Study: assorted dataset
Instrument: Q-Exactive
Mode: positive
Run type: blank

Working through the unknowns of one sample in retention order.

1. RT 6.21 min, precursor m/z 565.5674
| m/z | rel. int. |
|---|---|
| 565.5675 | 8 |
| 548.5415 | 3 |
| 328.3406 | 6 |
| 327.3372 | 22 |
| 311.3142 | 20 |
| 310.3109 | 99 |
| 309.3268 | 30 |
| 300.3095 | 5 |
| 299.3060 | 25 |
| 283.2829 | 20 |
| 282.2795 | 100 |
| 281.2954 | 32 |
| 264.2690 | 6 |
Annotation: Likely N-[2-(hexadecanoylamino)ethyl]octadecanamide, CCCCCCCCCCCCCCCCCC(=O)NCCNC(=O)CCCCCCCCCCCCCCC or a close isomer (C36H72N2O2, [M+H]+). Likely class: Fatty Acyls.
Structure candidates for C36H72N2O2 [M+H]+, most likely first: N-[2-(hexadecanoylamino)ethyl]octadecanamide, CCCCCCCCCCCCCCCCCC(=O)NCCNC(=O)CCCCCCCCCCCCCCC 73%; not listed 27%
Fragment ions: 264.2690 C18H34N+; 281.2954 C18H37N2+; 282.2795 C18H36NO+; 299.3060 C18H39N2O+; 309.3268 C20H41N2+; 310.3109 C20H40NO+; 327.3372 C20H43N2O+; 565.5675 precursor

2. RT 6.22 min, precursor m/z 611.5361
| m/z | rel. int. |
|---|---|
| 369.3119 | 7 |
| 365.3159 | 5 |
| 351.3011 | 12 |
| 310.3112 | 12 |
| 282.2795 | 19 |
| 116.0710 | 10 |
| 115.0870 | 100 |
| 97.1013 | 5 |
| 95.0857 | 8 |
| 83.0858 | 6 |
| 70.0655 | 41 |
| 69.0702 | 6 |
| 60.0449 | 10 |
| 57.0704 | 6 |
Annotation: Tentatively 5-amino-2-(9-tridecanoyloxyoctadecanoylamino)pentanoic acid, CCCCCCCCCCCCC(=O)OC(CCCCCCCCC)CCCCCCCC(=O)NC(CCCN)C(=O)O or a related isomer (C36H70N2O5, [M+H]+). Likely class: Carboxylic acids and derivatives.
Fragment ions: 57.0704 C4H9+; 60.0449 C2H6NO+; 69.0702 C5H9+; 70.0655 C4H8N+; 83.0858 C6H11+; 95.0857 C7H11+; 97.1013 C7H13+; 115.0870 C5H11N2O+; 116.0710 C5H10NO2+; 282.2795 C18H36NO+; 310.3112 C20H40NO+; 351.3011 C21H39N2O2+; 365.3159 C22H41N2O2+; 369.3119 C21H41N2O3+

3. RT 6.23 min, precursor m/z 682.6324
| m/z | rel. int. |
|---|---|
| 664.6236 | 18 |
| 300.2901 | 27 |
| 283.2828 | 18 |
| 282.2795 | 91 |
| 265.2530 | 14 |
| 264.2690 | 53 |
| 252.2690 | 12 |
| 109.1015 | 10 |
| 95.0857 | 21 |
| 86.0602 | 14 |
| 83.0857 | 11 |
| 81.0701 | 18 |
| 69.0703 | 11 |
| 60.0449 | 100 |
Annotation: Tentatively the lipid Cer 42:1;O4 (C42H83NO5, [M+H]+).
Fragment ions: 60.0449 C2H6NO+; 69.0703 C5H9+; 81.0701 C6H9+; 83.0857 C6H11+; 86.0602 C4H8NO+; 95.0857 C7H11+; 109.1015 C8H13+; 252.2690 C17H34N+; 264.2690 C18H34N+; 265.2530 C18H33O+; 282.2795 C18H36NO+; 300.2901 C18H38NO2+; 664.6236 C42H82NO4+ (H2O lost)

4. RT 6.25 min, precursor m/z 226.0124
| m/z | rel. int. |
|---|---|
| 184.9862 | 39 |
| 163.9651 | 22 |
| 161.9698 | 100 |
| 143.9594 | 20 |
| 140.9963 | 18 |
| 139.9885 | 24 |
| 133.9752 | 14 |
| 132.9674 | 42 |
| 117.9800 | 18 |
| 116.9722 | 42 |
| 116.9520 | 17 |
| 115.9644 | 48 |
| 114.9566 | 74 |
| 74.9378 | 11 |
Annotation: Reads as inorganic or metal-containing ion.

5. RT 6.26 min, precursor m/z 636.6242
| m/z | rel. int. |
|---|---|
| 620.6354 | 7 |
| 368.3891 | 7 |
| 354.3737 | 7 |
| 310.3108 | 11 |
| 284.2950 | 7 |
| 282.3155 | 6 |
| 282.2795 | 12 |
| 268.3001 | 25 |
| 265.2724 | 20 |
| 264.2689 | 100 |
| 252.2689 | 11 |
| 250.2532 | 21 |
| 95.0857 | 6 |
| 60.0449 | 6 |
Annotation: Low-mass fragments fit 95.0857 C7H11+, 60.0449 C2H6NO+. No formula scored well. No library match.

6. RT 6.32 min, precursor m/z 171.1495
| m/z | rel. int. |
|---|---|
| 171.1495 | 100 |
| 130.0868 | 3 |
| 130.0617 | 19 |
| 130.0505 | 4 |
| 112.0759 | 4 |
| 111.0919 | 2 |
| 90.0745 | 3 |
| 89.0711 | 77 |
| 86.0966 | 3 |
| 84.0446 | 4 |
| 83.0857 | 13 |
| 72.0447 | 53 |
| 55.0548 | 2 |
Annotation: Likely formula C9H18N2O ([M+H]+, ion C9H19N2O+).
Structure candidates for C9H18N2O [M+H]+, most likely first: 3-Cyclohexyl-1,1-dimethylurea, CN(C)C(=O)NC1CCCCC1 45%; not listed 55%
Fragment ions: 72.0447 C3H6NO+ (C6H13N lost); 83.0857 C6H11+ (C3H8N2O lost); 84.0446 C4H6NO+ (C5H13N lost); 89.0711 C3H9N2O+ (C6H10 lost); 112.0759 C6H10NO+ (C3H9N lost); 171.1495 precursor

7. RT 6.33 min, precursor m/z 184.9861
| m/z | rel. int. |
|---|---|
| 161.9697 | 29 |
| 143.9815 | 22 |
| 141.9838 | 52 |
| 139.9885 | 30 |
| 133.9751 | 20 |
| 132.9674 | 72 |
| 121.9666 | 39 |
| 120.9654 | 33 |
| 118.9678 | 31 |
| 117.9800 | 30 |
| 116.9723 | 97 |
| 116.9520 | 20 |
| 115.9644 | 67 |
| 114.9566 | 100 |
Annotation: Reads as inorganic or metal-containing ion.

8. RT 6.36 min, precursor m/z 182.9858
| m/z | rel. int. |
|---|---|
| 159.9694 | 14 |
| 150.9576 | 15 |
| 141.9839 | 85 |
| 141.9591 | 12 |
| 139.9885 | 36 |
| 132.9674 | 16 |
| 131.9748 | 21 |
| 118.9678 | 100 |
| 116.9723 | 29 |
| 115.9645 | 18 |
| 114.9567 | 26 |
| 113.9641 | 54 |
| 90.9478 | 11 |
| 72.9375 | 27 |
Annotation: Reads as inorganic or metal-containing ion.

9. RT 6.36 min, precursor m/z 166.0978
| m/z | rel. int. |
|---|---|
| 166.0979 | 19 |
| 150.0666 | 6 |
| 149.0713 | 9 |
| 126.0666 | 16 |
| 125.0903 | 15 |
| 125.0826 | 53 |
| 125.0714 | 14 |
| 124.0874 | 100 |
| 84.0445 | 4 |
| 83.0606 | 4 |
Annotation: Likely formula C8H11N3O ([M+H]+, ion C8H12N3O+).
Structure candidates for C8H11N3O [M+H]+, most likely first: N-(2,5-dimethylpyrimidin-4-yl)acetamide, CC(=O)Nc1nc(C)ncc1C (in silico) 9%; CC(=O)Nc1cnc(C)nc1C (in silico) 4%; CC(=O)Nc1nc(C)cnc1C (in silico) 4%; not listed 83%
Fragment ions: 83.0606 C4H7N2+ (C4H5NO lost); 124.0874 C6H10N3+ (C2H2O lost); 125.0714 C6H9N2O+ (C2H3N lost); 126.0666 C5H8N3O+ (C3H4 lost); 149.0713 C8H9N2O+ (NH3 lost); 150.0666 C7H8N3O+ (CH4 lost); 166.0979 precursor

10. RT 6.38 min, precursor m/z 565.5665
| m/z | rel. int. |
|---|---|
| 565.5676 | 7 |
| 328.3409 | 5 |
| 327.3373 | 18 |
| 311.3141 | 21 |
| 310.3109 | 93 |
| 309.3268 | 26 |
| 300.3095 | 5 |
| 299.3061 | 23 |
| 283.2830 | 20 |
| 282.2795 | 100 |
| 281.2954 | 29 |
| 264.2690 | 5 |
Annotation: Likely N-[2-(hexadecanoylamino)ethyl]octadecanamide, CCCCCCCCCCCCCCCCCC(=O)NCCNC(=O)CCCCCCCCCCCCCCC or a close isomer (C36H72N2O2, [M+H]+). Likely class: Fatty Acyls.
Structure candidates for C36H72N2O2 [M+H]+, most likely first: N-[2-(hexadecanoylamino)ethyl]octadecanamide, CCCCCCCCCCCCCCCCCC(=O)NCCNC(=O)CCCCCCCCCCCCCCC 73%; not listed 27%
Fragment ions: 264.2690 C18H34N+; 281.2954 C18H37N2+; 282.2795 C18H36NO+; 299.3061 C18H39N2O+; 309.3268 C20H41N2+; 310.3109 C20H40NO+; 327.3373 C20H43N2O+; 565.5676 precursor

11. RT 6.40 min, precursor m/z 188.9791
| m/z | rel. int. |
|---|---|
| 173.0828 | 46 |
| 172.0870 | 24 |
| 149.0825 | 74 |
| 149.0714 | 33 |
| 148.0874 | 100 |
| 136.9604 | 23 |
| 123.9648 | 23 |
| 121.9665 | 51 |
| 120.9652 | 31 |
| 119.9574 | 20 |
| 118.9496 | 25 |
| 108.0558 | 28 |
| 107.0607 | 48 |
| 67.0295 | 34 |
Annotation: No formula scored well. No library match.

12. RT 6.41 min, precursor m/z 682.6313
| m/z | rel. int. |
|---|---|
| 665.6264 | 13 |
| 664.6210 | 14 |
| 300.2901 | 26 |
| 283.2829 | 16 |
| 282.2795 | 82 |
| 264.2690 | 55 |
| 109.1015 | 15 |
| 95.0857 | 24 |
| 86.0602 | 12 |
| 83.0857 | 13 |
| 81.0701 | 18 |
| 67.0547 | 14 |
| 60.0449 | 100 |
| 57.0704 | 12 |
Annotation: Probably Cer 42:1;O4, C42H83NO5, as [M+H]+. This scan alone may not settle the call.
Fragment ions: 57.0704 C4H9+; 60.0449 C2H6NO+; 67.0547 C5H7+; 81.0701 C6H9+; 83.0857 C6H11+; 86.0602 C4H8NO+; 95.0857 C7H11+; 109.1015 C8H13+; 264.2690 C18H34N+; 282.2795 C18H36NO+; 300.2901 C18H38NO2+

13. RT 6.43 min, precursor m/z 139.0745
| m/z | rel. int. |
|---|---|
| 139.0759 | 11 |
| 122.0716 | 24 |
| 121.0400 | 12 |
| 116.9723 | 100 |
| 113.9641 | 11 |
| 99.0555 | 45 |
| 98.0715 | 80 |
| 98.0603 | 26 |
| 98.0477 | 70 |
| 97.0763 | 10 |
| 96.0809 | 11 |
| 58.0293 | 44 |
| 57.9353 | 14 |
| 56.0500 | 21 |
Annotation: Low-mass fragments fit 99.0555 C4H7N2O+, 98.0715 C4H8N3+, 97.0763 C5H9N2+. No formula scored well. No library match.

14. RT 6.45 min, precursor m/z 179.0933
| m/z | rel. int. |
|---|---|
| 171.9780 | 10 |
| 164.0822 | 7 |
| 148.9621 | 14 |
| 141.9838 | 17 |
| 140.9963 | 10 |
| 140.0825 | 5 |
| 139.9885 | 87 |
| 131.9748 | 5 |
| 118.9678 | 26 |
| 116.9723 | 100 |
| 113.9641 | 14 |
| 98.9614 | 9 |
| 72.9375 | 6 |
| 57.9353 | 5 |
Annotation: Ion formula probably C8H11N4O+. Another ion of the same compound would help confirm this. Much of the strong signal is not assigned to this ion.

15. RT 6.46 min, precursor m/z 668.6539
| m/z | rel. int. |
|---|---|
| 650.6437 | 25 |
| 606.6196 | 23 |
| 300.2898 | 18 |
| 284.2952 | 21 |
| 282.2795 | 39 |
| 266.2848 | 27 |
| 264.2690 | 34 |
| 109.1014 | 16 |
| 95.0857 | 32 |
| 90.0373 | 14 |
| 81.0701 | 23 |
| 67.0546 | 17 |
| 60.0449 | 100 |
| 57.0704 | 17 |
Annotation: Probably Cer 42:0;O3, C42H85NO4, as [M+H]+.
Fragment ions: 57.0704 C4H9+; 60.0449 C2H6NO+; 67.0546 C5H7+; 81.0701 C6H9+; 95.0857 C7H11+; 109.1014 C8H13+; 264.2690 C18H34N+; 266.2848 C18H36N+; 282.2795 C18H36NO+; 284.2952 C18H38NO+; 300.2898 C18H38NO2+; 606.6196 C40H80NO2+ (C2H6O2 lost); 650.6437 C42H84NO3+ (H2O lost)

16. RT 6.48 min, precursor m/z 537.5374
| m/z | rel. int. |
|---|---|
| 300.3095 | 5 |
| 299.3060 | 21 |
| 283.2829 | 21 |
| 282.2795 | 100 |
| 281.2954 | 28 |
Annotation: Tentatively N-[2-(hexadecanoylamino)ethyl]hexadecanamide, CCCCCCCCCCCCCCCC(=O)NCCNC(=O)CCCCCCCCCCCCCCC or a related isomer (C34H68N2O2, [M+H]+). Likely class: Fatty Acyls.
Structure candidates for C34H68N2O2 [M+H]+, most likely first: N-[2-(hexadecanoylamino)ethyl]hexadecanamide, CCCCCCCCCCCCCCCC(=O)NCCNC(=O)CCCCCCCCCCCCCCC 68%; not listed 32%
Fragment ions: 281.2954 C18H37N2+; 282.2795 C18H36NO+; 299.3060 C18H39N2O+

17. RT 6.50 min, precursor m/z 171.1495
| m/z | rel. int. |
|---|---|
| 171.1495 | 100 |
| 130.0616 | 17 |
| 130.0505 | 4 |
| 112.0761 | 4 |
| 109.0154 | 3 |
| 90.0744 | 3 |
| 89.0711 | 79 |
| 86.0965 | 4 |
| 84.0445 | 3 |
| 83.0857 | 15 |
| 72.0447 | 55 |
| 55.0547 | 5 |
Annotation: Likely formula C9H18N2O ([M+H]+, ion C9H19N2O+).
Structure candidates for C9H18N2O [M+H]+, most likely first: 3-Cyclohexyl-1,1-dimethylurea, CN(C)C(=O)NC1CCCCC1 27%; not listed 73%
Fragment ions: 55.0547 C4H7+; 72.0447 C3H6NO+ (C6H13N lost); 83.0857 C6H11+ (C3H8N2O lost); 86.0965 C5H12N+ (C4H7NO lost); 89.0711 C3H9N2O+ (C6H10 lost); 112.0761 C6H10NO+ (C3H9N lost); 171.1495 precursor

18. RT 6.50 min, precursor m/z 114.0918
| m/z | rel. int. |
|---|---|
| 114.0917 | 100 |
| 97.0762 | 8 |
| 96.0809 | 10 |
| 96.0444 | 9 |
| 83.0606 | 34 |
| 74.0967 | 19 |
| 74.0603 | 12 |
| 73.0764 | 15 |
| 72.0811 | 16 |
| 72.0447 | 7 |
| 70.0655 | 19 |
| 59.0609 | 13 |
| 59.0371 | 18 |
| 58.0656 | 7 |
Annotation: Likely formula C6H11NO ([M+H]+, ion C6H12NO+).
Structure candidates for C6H11NO [M+H]+, most likely first: Caprolactam, OC1=NCCCCC1 48%; 3-iminohexan-2-one, CCCC(=N)C(C)=O 6%; not listed 46%
Fragment ions: 58.0656 C3H8N+ (C3H4O lost); 70.0655 C4H8N+ (C2H4O lost); 72.0447 C3H6NO+ (C3H6 lost); 72.0811 C4H10N+ (C2H2O lost); 74.0603 C3H8NO+ (C3H4 lost); 96.0809 C6H10N+ (H2O lost); 114.0917 precursor

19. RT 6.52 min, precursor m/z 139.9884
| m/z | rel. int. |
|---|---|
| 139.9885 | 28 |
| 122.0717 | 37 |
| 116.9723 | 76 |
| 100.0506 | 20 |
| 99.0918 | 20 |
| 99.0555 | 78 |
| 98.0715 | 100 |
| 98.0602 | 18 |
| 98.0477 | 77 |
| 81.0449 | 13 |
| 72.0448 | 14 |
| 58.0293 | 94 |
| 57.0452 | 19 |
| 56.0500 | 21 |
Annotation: No formula scored well. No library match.

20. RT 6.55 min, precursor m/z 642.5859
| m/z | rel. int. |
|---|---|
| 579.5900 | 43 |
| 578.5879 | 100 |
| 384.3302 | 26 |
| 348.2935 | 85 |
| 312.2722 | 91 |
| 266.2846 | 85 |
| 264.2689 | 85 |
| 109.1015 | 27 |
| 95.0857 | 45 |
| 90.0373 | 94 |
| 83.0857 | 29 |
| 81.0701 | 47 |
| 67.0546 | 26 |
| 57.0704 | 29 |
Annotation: Likely formula C39H79NO3S ([M+H]+, ion C39H80NO3S+).
Fragment ions: 57.0704 C4H9+; 67.0546 C5H7+; 81.0701 C6H9+; 83.0857 C6H11+; 90.0373 C3H8NS+; 95.0857 C7H11+; 109.1015 C8H13+; 264.2689 C18H34N+; 266.2846 C18H36N+; 312.2722 C19H38NS+; 348.2935 C19H42NO2S+; 384.3302 C23H46NOS+; 578.5879 C38H76NO2+ (CH4OS lost)

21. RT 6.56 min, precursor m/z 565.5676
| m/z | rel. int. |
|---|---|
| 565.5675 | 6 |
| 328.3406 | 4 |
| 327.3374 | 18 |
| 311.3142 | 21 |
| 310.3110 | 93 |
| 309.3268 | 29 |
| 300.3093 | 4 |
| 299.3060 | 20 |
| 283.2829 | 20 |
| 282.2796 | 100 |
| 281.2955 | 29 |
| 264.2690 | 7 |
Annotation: Likely N-[2-(hexadecanoylamino)ethyl]octadecanamide, CCCCCCCCCCCCCCCCCC(=O)NCCNC(=O)CCCCCCCCCCCCCCC or a close isomer (C36H72N2O2, [M+H]+). Likely class: Fatty Acyls.
Structure candidates for C36H72N2O2 [M+H]+, most likely first: N-[2-(hexadecanoylamino)ethyl]octadecanamide, CCCCCCCCCCCCCCCCCC(=O)NCCNC(=O)CCCCCCCCCCCCCCC 73%; not listed 27%
Fragment ions: 264.2690 C18H34N+; 281.2955 C18H37N2+; 282.2796 C18H36NO+; 299.3060 C18H39N2O+; 309.3268 C20H41N2+; 310.3110 C20H40NO+; 327.3374 C20H43N2O+; 565.5675 precursor

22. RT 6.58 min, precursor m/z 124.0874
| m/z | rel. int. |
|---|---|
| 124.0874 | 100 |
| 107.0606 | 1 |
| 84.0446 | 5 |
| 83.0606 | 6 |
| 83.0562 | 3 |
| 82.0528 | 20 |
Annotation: Likely formula C6H9N3 ([M+H]+, ion C6H10N3+).
Structure candidates for C6H9N3 [M+H]+, most likely first: 6-methyl-7,7a-dihydro-1H-imidazo[1,2-b]pyrazole, CC1=NN2C=CNC2C1 6%; Ampyzine, CN(C)c1cnccn1 5%; N-(2H-pyrimidin-1-yl)ethanimine, CC=NN1C=CC=NC1 4%; not listed 85%
Fragment ions: 83.0606 C4H7N2+ (C2H3N lost); 107.0606 C6H7N2+ (NH3 lost); 124.0874 precursor

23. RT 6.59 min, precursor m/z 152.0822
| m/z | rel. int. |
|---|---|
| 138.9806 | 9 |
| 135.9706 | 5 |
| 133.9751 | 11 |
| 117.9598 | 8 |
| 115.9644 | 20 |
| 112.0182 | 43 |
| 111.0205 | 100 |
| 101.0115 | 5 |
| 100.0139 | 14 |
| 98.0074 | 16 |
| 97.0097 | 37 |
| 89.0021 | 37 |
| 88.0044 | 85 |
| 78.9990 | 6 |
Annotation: Ion formula probably C7H10N3O+. This scan alone may not settle the call. Much of the strong signal is not assigned to this ion.

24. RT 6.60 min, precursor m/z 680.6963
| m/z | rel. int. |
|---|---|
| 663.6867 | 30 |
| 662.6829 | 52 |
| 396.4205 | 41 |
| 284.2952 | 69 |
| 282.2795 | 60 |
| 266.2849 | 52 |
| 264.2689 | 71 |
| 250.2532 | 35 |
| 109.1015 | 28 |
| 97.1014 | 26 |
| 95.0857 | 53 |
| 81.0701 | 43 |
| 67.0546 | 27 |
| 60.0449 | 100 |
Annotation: Ion formula probably C44H90NO3+. This scan alone may not settle the call.
Fragment ions: 60.0449 C2H6NO+; 67.0546 C5H7+; 81.0701 C6H9+; 95.0857 C7H11+; 97.1014 C7H13+; 109.1015 C8H13+; 250.2532 C17H32N+; 264.2689 C18H34N+; 266.2849 C18H36N+; 282.2795 C18H36NO+; 284.2952 C18H38NO+; 396.4205 C26H54NO+; 662.6829 C44H88NO2+ (H2O lost)

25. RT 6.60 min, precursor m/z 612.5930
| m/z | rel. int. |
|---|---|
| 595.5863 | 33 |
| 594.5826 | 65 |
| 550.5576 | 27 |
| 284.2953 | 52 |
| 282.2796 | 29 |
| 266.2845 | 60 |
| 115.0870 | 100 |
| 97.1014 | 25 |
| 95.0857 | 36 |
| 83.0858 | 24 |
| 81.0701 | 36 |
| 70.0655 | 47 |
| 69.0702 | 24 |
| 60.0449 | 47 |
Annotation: Composition C38H78NO4+; not identified further. Likely class: Sphingolipids.
Fragment ions: 60.0449 C2H6NO+; 69.0702 C5H9+; 70.0655 C4H8N+; 81.0701 C6H9+; 83.0858 C6H11+; 95.0857 C7H11+; 97.1014 C7H13+; 266.2845 C18H36N+; 282.2796 C18H36NO+; 284.2953 C18H38NO+; 550.5576 C36H72NO2+ (C2H6O2 lost); 594.5826 C38H76NO3+ (H2O lost)

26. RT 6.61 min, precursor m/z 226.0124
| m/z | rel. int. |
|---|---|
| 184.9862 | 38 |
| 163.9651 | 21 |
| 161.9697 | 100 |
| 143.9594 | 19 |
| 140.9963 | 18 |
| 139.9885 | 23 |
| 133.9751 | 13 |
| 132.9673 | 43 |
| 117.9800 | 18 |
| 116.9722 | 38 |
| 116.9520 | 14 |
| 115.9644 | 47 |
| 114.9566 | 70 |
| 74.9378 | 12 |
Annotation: Reads as inorganic or metal-containing ion.

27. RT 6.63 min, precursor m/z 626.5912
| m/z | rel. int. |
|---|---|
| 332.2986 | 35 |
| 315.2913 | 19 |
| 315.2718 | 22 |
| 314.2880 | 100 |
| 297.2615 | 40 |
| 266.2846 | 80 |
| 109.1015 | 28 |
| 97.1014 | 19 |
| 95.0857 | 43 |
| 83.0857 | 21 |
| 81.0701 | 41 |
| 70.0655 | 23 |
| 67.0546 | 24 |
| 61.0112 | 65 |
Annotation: Ion formula probably C39H80NO2S+.
Structure candidates for C39H79NO2S [M+H]+, most likely first: CCCCCCCCCCCCCCCCCCCC(=O)NC(CSC)C(O)CCCCCCCCCCCCCCC (in silico) 12%; not listed 88%
Fragment ions: 61.0112 C2H5S+; 67.0546 C5H7+; 70.0655 C4H8N+; 81.0701 C6H9+; 83.0857 C6H11+; 95.0857 C7H11+; 97.1014 C7H13+; 109.1015 C8H13+; 266.2846 C18H36N+; 297.2615 C19H37S+; 314.2880 C19H40NS+; 315.2718 C19H39OS+; 332.2986 C19H42NOS+

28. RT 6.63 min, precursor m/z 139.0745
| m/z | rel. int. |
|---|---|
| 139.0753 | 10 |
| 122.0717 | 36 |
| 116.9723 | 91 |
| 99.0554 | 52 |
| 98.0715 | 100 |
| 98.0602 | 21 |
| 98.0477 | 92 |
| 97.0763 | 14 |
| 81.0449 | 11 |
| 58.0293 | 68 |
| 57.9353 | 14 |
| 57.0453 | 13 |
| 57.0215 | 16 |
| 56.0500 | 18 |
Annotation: Low-mass fragments fit 99.0554 C4H7N2O+, 98.0715 C4H8N3+, 97.0763 C5H9N2+, 81.0449 C4H5N2+. No formula scored well. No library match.

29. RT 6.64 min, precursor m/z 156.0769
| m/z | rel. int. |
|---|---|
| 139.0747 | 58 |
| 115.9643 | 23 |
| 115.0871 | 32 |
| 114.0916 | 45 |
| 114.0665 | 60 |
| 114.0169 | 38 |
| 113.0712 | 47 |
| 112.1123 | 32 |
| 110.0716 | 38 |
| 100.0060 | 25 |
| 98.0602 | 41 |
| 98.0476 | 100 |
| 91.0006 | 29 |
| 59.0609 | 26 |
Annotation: Likely formula C6H9N3O2 ([M+H]+, ion C6H10N3O2+).
Fragment ions: 59.0609 C2H7N2+ (C4H3NO2 lost); 98.0602 C5H8NO+ (CH2N2O lost); 110.0716 C5H8N3+ (CH2O2 lost); 113.0712 C5H9N2O+ (HNCO lost); 114.0665 C4H8N3O+ (C2H2O lost); 139.0747 C6H9N3O+•
